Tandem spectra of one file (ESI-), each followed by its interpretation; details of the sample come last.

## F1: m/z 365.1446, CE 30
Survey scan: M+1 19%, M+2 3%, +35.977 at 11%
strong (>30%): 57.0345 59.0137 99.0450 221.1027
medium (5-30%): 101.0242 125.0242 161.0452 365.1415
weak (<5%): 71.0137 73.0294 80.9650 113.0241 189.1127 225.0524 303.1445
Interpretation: [M-H]- of C15H26O10; a weak lead is CC(C)OC1OC(COC(=O)CC(C)(O)CC(=O)O)C(O)C(O)C1O or something close to it. Likely class: Saccharolipids. Confidence 0.51. RT = 199 s.
Peak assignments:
57.0345 = C3H5O-
59.0137 = C2H3O2-
99.0450 = C5H7O2-
101.0242 = C4H5O3-
125.0242 = C6H5O3-
161.0452 = C6H9O5-
221.1027 = C9H17O6-
365.1415 = C15H25O10- precursor
Candidates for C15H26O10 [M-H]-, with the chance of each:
CC(C)OC1OC(COC(=O)CC(C)(O)CC(=O)O)C(O)C(O)C1O (0.26)
CC(C)OC1OC(CO)C(OC(=O)CC(C)(O)CC(=O)O)C(O)C1O (0.08)
other (0.66)

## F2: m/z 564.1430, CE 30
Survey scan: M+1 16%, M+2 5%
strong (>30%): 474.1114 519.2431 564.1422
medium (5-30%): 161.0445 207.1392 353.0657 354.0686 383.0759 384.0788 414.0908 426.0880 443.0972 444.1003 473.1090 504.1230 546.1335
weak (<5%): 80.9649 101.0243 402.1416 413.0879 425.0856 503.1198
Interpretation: Composition C26H27O14-; not identified further. What was isolated is the M+1 isotope of that ion. RT = 205 s

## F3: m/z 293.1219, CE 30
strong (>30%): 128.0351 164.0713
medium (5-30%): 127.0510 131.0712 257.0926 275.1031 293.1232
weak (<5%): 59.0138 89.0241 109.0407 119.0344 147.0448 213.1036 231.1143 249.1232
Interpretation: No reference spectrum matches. No formula scored well. Small ions: 131.0712 C6H11O3-, 128.0351 C5H6NO3-, 127.0510 C5H7N2O2-. The spectrum may be mixed. RT = 199 s

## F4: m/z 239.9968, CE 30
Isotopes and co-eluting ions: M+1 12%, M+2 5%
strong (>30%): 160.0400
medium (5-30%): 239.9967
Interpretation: Likely formula C9H7NO5S ([M-H]-, ion C9H6NO5S-). Confidence 0.84. RT = 206 s.
Peak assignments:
160.0400 = C9H6NO2- (loss of SO3)
239.9967 = C9H6NO5S- precursor

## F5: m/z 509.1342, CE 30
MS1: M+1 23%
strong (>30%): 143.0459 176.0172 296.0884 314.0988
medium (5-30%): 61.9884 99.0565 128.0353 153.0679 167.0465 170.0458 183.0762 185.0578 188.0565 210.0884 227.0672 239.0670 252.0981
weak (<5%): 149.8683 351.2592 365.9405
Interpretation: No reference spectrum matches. No formula scored well. Small ions: 170.0458 C7H8NO4-, 143.0459 C5H7N2O3-, 128.0353 C5H6NO3-, 99.0565 C4H7N2O-. RT = 200 s

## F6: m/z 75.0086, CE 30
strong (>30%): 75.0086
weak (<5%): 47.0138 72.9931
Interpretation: Likely formula C2H4O3 ([M-H]-, ion C2H3O3-). A better scan would help confirm this. Confidence 0.89. RT = 204 s.
Peak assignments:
47.0138 = CH3O2- (loss of CO)
75.0086 = C2H3O3- precursor
Candidates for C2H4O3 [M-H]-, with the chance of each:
Glycolic acid, O=C(O)CO (0.43)
oxirane-2,3-diol, OC1OC1O (0.09)
Peracetic acid, CC(=O)OO (0.08)
other (0.40)

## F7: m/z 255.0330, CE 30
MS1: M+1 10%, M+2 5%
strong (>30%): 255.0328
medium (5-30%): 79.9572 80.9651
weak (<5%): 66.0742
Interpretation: Ion formula probably C11H11O5S-. Confidence 0.70. RT = 199 s.
Peak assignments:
80.9651 = HO3S-
255.0328 = C11H11O5S- precursor

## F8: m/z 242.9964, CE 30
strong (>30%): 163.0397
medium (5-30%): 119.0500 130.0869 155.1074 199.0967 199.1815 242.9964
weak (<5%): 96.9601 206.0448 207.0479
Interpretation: [M-H]- of C9H8O6S; a weak lead is 4-Hydroxycinnamic acid sulfate, O=C(O)C=Cc1ccc(OS(=O)(=O)O)cc1 or something close to it. Confidence 0.59. The spectrum may be mixed. RT = 203 s.
Peak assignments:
119.0500 = C8H7O-
163.0397 = C9H7O3- (loss of SO3)
242.9964 = C9H7O6S- precursor

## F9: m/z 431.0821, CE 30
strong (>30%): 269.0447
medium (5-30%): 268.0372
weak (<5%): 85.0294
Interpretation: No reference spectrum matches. Ranked ion formulas (unconfirmed): C17H19O13-, score 0.95. The first would be C17H20O13 as [M-H]-. The spectrum may be mixed. RT = 203 s

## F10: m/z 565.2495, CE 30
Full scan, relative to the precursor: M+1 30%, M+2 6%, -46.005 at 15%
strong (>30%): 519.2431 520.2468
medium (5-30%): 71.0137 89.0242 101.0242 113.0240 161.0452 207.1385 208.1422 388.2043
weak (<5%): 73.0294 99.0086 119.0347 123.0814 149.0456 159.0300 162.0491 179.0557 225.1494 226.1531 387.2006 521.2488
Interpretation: Composition C25H41O14-; not identified further. Much of the strong signal is not assigned to this ion. RT = 205 s

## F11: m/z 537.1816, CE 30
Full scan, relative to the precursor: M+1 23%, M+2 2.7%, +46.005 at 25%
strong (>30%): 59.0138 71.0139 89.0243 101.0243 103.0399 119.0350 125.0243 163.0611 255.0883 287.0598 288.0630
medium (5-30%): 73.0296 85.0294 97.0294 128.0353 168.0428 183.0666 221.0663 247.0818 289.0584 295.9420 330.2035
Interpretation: [M+HCOO]- of C21H32O13; a weak lead is COc1cc(OC2OC(COC3OC(C)C(O)C(O)C3O)C(O)C(O)C2O)cc(OC)c1OC or something close to it. Likely class: Organooxygen compounds. Confidence 0.51. RT = 201 s.
Peak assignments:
59.0138 = C2H3O2-
71.0139 = C3H3O2-
73.0296 = C3H5O2-
85.0294 = C4H5O2-
89.0243 = C3H5O3-
97.0294 = C5H5O2-
101.0243 = C4H5O3-
103.0399 = C4H7O3-
119.0350 = C4H7O4-
125.0243 = C6H5O3-
163.0611 = C6H11O5-
168.0428 = C8H8O4-•
183.0666 = C9H11O4-
221.0663 = C8H13O7-
247.0818 = C10H15O7-
288.0630 = C15H12O6-•
Candidates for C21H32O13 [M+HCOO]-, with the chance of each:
COc1cc(OC2OC(COC3OC(C)C(O)C(O)C3O)C(O)C(O)C2O)cc(OC)c1OC (0.18)
other (0.82)

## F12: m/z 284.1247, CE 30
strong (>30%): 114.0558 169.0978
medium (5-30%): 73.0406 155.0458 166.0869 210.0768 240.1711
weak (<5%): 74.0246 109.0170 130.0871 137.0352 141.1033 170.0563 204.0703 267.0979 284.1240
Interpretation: Likely formula C12H19N3O5 ([M-H]-, ion C12H18N3O5-). Confidence 0.85. The spectrum may be mixed. RT = 199 s.
Peak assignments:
73.0406 = C2H5N2O-
114.0558 = C5H8NO2-
155.0458 = C6H7N2O3-
166.0869 = C9H12NO2-
169.0978 = C8H13N2O2-
210.0768 = C10H12NO4- (loss of C2H6N2O)
284.1240 = C12H18N3O5- precursor

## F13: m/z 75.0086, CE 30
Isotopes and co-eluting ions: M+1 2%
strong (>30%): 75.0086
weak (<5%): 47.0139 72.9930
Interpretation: Composition C2H3O3-; not identified further. A better scan would help confirm this. RT = 200 s

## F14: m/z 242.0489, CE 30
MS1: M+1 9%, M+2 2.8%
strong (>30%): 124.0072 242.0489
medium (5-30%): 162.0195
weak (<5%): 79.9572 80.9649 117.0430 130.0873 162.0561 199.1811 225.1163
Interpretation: [M-H]- of C10H13NO4S, probably phenylacetyltaurine, O=C(Cc1ccccc1)NCCS(=O)(=O)O. Likely class: Benzene and substituted derivatives. Confidence 0.73. RT = 199 s.
Peak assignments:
80.9649 = HO3S-
124.0072 = C2H6NO3S- taurine
162.0561 = C9H8NO2- (loss of CH4O2S)
242.0489 = C10H12NO4S- precursor
Candidates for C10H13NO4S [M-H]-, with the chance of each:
phenylacetyltaurine, O=C(Cc1ccccc1)NCCS(=O)(=O)O (0.73)
other (0.27)

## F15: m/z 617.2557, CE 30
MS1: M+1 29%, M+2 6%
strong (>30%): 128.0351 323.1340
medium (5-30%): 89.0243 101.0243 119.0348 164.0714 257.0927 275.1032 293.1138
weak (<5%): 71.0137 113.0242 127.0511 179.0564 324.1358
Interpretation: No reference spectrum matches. No formula scored well. Small ions: 128.0351 C5H6NO3-, 119.0348 C4H7O4-, 101.0243 C4H5O3-, 89.0243 C3H5O3-. RT = 198 s

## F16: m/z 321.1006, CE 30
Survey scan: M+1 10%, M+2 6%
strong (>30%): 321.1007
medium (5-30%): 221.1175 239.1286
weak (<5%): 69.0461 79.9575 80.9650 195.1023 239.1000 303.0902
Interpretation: Ion formula probably C13H21O7S-. Confidence 0.79. RT = 198 s.
Peak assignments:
80.9650 = HO3S-
195.1023 = C11H15O3-
221.1175 = C13H17O3- (loss of H4O4S)
239.1286 = C13H19O4- (loss of H2O3S)
303.0902 = C13H19O6S- (loss of H2O)
321.1007 = C13H21O7S- precursor

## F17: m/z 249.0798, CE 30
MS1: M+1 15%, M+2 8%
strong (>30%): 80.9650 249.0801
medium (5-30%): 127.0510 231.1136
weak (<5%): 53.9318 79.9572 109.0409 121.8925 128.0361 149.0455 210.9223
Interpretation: Ion formula probably C10H17O5S-. This ion alone may not settle the call. Confidence 0.66. RT = 197 s.
Peak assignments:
80.9650 = HO3S-
149.0455 = C5H9O5-
249.0801 = C10H17O5S- precursor

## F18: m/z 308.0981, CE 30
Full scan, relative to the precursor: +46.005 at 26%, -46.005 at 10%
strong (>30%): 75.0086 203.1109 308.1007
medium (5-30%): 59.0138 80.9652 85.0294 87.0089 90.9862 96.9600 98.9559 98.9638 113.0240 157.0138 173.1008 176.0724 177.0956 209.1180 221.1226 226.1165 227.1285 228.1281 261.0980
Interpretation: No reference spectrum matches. No formula scored well. Small ions: 157.0138 C6H5O5-, 113.0240 C5H5O3-, 87.0089 C3H3O3-, 85.0294 C4H5O2-, 75.0086 C2H3O3-, 59.0138 C2H3O2-. RT = 207 s

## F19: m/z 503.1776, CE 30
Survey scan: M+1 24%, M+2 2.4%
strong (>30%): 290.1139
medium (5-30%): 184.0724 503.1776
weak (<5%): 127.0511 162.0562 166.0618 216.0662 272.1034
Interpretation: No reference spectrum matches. Ranked ion formulas (unconfirmed): C23H27N4O9-, score 0.59. The first would be C23H28N4O9 as [M-H]-. Under C23H27N4O9-: peaks explained: 290.1139 C14H16N3O4-, 184.0724 C7H10N3O3-. RT = 199 s

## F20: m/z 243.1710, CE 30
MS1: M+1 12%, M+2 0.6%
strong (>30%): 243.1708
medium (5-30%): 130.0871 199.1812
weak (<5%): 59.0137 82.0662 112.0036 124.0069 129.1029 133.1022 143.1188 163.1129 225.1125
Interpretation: [M-H]- of C12H24N2O3; a weak lead is Leucylleucine, CC(C)CC(N)C(=O)NC(CC(C)C)C(=O)O or something close to it. Likely class: Carboxylic acids and derivatives. Confidence 0.65. RT = 200 s.
Peak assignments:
59.0137 = C2H3O2-
130.0871 = C6H12NO2-
199.1812 = C11H23N2O- (loss of CO2)
243.1708 = C12H23N2O3- precursor
Candidates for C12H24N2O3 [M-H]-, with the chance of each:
Leucylleucine, CC(C)CC(N)C(=O)NC(CC(C)C)C(=O)O (0.16)
H-Leu-Ile-OH, CCC(C)C(NC(=O)C(N)CC(C)C)C(=O)O (0.07)
H-Ile-Leu-OH, CCC(C)C(N)C(=O)NC(CC(C)C)C(=O)O (0.04)
Isoleucylisoleucine, CCC(C)C(N)C(=O)NC(C(=O)O)C(C)CC (0.04)
other (0.69)

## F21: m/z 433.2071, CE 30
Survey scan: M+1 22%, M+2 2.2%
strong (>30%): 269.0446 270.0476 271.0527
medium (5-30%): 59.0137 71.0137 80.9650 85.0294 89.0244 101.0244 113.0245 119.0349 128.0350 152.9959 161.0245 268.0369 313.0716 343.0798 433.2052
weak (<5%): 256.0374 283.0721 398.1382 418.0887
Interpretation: Ion formula probably C20H33O10-. A better scan would help confirm this. Much of the strong signal is not assigned to this ion. RT = 204 s

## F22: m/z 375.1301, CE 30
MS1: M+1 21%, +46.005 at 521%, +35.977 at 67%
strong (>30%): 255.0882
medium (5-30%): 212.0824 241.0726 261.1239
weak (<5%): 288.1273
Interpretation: [M-H]- of C17H20N4O6, probably Riboflavin, Cc1cc2nc3c(=O)[nH]c(=O)nc-3n(CC(O)C(O)C(O)CO)c2cc1C. Likely class: Pteridines and derivatives. Confidence 0.78. RT = 206 s.
Peak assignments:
212.0824 = C12H10N3O-
241.0726 = C12H9N4O2- (piece *n1c2nc(=O)[nH]c(=O)c-2nc2cc(C)c(C)cc21)
255.0882 = C13H11N4O2- (piece *Cn1c2nc(=O)[nH]c(=O)c-2nc2cc(C)c(C)cc21)
261.1239 = C14H17N2O3-
Candidates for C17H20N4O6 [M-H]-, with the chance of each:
Riboflavin, Cc1cc2nc3c(=O)[nH]c(=O)nc-3n(CC(O)C(O)C(O)CO)c2cc1C (0.78)
Cc1cc(CC(O)C(O)C(O)CO)c2nc3[nH]c(=O)[nH]c(=O)c3nc2c1C (0.07)
Cc1cc2nc(-c3nnco3)c(=O)n(CC(O)C(O)C(O)CO)c2cc1C (0.04)
other (0.11)

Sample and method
Sample origin: Mus musculus
Mass spectrometer: Thermo Orbitrap Exploris 120
Time: 8 weeks
Dose: 24 mg/kg
Treatment: sodium fluoride (gavage)
Strain: C57BL/6J
Material: ileal contents
Extract: 80% methanol-water
Title: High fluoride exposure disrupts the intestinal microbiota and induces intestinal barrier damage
